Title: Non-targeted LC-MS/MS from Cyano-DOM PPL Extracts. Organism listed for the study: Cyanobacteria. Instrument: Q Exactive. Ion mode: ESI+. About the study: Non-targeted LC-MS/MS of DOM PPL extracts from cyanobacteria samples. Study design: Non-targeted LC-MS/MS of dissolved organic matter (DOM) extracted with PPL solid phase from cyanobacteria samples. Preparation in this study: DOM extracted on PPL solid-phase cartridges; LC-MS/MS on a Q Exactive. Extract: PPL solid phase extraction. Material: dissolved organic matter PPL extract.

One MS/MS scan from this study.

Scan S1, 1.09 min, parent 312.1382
(83.0493 25) [C5H7O+]  (127.0326 33) [C5H7N2S+ (loss of C9H15NO3)]  (151.0323 11) [C7H7N2S+ (loss of C7H15NO3)]  (163.0615 4)  (209.0744 100) [C10H13N2OS+ (loss of C4H9NO2)]  (225.0695 4) [C10H13N2O2S+ (loss of C4H9NO)]  (253.0643 12) [C11H13N2O3S+ (loss of C3H9N)]  (268.1480 48) [C13H22N3OS+ (loss of CO2)]  (312.1360 14) [precursor]
Best ion formula, uncertain: C14H22N3O3S+.
